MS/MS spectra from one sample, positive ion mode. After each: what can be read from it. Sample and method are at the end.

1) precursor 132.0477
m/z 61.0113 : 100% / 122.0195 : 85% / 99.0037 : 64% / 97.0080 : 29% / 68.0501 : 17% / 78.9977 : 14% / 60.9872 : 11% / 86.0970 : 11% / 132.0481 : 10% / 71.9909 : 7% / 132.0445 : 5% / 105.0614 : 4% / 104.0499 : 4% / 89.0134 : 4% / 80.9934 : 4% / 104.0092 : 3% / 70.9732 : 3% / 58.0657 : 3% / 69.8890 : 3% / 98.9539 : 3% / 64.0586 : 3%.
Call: Ion formula probably C5H10NOS+. Observed at 455 s.

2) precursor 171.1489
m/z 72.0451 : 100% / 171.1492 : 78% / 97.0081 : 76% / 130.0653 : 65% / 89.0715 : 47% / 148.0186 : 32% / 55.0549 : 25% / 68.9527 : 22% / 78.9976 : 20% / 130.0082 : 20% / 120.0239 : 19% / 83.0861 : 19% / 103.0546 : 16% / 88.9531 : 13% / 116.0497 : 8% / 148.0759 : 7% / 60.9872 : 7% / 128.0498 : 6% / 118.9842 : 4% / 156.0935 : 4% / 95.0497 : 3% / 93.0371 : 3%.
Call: Peaks explained: 89.0715 C3H9N2O+, 83.0861 C6H11+, 72.0451 C3H6NO+, 55.0549 C4H7+. Likely formula C9H18N2O ([M+H]+, ion C9H19N2O+). Observed at 457 s.

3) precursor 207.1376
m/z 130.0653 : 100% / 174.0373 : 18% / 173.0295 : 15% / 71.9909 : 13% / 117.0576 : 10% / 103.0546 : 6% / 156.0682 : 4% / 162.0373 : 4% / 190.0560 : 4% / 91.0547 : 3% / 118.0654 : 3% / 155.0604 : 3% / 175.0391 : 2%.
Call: The ion is C13H19O2+. A better scan would help confirm this. Much of the strong signal is not assigned to this ion. Observed at 459 s.

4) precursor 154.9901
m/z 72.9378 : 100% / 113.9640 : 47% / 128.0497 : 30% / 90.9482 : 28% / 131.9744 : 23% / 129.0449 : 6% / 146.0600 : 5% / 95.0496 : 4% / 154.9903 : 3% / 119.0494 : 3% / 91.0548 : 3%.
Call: Likely inorganic or metal-containing ion. Estimated probability 0.80. Observed at 459 s.

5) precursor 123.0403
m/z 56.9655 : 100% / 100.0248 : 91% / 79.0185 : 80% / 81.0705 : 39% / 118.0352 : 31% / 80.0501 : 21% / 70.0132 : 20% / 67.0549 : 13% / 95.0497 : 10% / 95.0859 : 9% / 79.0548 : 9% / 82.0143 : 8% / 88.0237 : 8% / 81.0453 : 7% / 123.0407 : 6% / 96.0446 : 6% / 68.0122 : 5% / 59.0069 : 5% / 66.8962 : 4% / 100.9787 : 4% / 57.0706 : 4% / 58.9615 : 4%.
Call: Fragments with one fitting formula: 67.0549 C5H7+. Observed at 460 s.

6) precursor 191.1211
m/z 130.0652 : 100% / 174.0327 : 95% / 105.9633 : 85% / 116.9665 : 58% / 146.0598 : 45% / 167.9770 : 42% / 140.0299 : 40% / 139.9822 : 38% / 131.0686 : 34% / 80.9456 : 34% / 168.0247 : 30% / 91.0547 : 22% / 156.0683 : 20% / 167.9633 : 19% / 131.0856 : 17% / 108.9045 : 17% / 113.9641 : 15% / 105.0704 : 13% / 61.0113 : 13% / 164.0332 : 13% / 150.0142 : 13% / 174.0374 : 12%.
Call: No annotation. Observed at 460 s.

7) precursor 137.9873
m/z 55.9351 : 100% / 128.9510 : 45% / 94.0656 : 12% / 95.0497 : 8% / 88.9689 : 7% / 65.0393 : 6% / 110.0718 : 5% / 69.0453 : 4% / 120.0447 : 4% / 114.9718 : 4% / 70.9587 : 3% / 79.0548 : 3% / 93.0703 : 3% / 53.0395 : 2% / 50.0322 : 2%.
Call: Reads as iron adduct ion (FeC4H6N2+). Estimated probability 0.96. Observed at 461 s.

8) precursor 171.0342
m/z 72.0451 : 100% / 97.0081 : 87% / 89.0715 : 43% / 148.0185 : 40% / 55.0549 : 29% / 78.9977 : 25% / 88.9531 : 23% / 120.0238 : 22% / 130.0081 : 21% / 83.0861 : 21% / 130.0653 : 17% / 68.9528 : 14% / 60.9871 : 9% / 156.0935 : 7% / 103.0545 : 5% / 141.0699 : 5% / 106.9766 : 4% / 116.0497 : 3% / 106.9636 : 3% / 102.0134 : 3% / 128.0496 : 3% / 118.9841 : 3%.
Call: Fragments with one fitting formula: 55.0549 C4H7+. Observed at 461 s.

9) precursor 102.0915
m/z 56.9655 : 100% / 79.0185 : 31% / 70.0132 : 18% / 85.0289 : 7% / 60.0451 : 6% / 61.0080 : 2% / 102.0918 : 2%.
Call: Ion formula probably C5H12NO+. This spectrum alone may not be enough to confirm it. Much of the strong signal is not assigned to this ion. Observed at 462 s.

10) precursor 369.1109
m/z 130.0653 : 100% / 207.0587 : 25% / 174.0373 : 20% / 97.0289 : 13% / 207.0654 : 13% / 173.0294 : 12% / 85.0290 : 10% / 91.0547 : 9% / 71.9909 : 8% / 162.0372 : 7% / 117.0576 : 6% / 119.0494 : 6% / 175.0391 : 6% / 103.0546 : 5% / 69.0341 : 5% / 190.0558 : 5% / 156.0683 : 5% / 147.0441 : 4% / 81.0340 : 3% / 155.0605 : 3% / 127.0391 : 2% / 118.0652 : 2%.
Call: Mass differences fit C6H10O5 to 207.0587. Fragment formulas: 207.0654 C11H11O4+, 207.0587 C10H11N2OS+, 174.0373 C10H8NS+, 130.0653 C9H8N+, 97.0289 C5H5O2+, 85.0290 C4H5O2+. [M+H]+ of C16H20N2O6S, probably 3-Indolylmethyldesulfoglucosinolate, OCC1OC(SC(Cc2c[nH]c3ccccc23)=NO)C(O)C(O)C1O. Estimated probability 0.73. Observed at 463 s.
Ranked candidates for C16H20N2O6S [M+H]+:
- 73% 3-Indolylmethyldesulfoglucosinolate, OCC1OC(SC(Cc2c[nH]c3ccccc23)=NO)C(O)C(O)C1O
- 27% something else

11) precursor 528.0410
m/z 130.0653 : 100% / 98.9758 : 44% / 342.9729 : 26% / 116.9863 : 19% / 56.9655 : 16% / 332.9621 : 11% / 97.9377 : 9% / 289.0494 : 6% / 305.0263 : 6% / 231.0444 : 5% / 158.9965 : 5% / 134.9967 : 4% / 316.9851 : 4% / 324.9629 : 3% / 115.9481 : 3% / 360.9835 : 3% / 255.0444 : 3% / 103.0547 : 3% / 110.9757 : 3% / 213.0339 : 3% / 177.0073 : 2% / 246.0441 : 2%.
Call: Fragments with one fitting formula: 130.0653 C9H8N+. Ranked ion formulas (unconfirmed): C18H19NNaO14S+ 0.09. Observed at 463 s.

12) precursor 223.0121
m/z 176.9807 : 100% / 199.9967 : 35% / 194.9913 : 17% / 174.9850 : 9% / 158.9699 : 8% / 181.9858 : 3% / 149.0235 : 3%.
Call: Likely metal adduct ion. Estimated probability 0.66. Observed at 467 s.

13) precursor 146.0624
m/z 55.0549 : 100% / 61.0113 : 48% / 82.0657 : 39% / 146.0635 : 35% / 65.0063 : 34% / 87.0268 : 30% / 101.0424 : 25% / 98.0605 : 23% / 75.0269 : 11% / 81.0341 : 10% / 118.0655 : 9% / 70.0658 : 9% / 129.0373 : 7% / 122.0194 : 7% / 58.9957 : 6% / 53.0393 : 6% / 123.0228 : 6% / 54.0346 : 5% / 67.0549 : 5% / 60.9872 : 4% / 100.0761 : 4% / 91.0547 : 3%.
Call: Mass differences fit CH3NO to 101.0424, CH4S to 98.0605. Likely formula C6H11NOS ([M+H]+, ion C6H12NOS+). Estimated probability 0.85. Observed at 468 s.

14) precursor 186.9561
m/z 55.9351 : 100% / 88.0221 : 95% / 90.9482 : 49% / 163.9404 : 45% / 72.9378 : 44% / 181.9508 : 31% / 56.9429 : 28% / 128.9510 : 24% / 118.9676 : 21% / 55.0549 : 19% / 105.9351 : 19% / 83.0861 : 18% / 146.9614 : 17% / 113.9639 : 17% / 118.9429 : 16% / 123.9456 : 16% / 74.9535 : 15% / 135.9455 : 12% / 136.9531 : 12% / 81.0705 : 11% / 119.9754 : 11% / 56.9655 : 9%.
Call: Likely inorganic or metal-containing ion. Estimated probability 0.80. Observed at 468 s.

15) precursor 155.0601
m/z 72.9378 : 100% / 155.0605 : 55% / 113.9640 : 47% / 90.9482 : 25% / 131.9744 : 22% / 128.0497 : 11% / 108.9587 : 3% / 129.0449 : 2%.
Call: Mass differences fit HCN to 128.0497. Ion formula probably C10H7N2+. This spectrum alone may not be enough to confirm it. Much of the strong signal is not assigned to this ion. Observed at 469 s.

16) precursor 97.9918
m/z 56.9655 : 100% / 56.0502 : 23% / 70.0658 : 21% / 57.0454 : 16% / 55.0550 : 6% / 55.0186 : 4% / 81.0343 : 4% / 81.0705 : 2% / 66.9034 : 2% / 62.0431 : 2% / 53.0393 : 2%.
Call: Unknown. Observed at 470 s.

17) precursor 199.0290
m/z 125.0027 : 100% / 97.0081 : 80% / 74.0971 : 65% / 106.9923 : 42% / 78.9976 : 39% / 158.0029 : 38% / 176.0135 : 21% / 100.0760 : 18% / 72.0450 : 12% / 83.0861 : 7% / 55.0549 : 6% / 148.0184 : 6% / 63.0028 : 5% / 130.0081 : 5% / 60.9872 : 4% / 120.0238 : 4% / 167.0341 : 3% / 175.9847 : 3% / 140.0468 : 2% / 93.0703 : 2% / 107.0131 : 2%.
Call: Fragments with one fitting formula: 72.0450 C3H6NO+, 55.0549 C4H7+. Observed at 471 s.

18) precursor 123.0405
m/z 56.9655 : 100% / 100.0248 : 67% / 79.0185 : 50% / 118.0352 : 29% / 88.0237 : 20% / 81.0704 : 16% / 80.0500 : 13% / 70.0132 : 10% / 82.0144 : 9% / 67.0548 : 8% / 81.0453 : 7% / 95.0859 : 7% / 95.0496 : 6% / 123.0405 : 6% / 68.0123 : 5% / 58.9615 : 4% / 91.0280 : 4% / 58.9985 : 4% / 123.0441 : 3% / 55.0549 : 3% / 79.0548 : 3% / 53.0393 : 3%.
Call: Fragments with one fitting formula: 67.0548 C5H7+. Observed at 472 s.

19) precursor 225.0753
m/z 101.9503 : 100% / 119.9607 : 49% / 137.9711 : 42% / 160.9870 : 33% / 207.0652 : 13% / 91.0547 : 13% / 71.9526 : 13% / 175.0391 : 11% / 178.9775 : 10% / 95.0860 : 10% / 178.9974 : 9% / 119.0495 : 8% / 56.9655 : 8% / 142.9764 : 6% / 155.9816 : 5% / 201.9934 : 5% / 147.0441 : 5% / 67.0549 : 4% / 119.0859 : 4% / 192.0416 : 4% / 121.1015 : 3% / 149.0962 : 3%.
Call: Mass differences fit H2O to 207.0652. The ion is C11H13O5+. Much of the strong signal is not assigned to this ion. Observed at 472 s.

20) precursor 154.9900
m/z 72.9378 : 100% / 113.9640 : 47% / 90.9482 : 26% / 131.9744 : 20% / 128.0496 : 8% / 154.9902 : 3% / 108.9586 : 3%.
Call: Likely inorganic or metal-containing ion. Estimated probability 0.80. Observed at 472 s.

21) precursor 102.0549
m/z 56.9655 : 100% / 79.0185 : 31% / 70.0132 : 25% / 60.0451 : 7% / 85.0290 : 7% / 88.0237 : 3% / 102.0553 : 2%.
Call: Peaks explained: 85.0290 C4H5O2+, 60.0451 C2H6NO+. Ion formula probably C4H8NO2+. Much of the strong signal is not assigned to this ion. Observed at 474 s.

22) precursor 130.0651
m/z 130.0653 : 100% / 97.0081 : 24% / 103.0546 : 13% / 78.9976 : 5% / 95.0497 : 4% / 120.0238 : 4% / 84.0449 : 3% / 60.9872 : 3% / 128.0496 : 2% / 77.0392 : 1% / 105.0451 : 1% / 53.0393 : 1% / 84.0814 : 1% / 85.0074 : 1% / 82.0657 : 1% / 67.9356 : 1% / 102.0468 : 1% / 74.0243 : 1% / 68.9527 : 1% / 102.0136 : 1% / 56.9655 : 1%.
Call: Mass differences fit HCN to 103.0546. Fragment formulas: 103.0546 C8H7+, 77.0392 C6H5+, 53.0393 C4H5+. The ion is C9H8N+. Observed at 475 s.

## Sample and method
Organism or sample type: Arabidopsis thaliana
MS platform: Q Exactive
Preparation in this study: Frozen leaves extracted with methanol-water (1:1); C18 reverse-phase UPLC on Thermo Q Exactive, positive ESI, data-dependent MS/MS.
Genotype: sulfotransferase 2a mutant
Time: 3 h after wounding
Extract: methanol-water (1:1)
Setting: ambient light
Method: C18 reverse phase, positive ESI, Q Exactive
Material: leaves
Treatment: wounding
Project: Athaliana WT mutant 0-6h positive mode
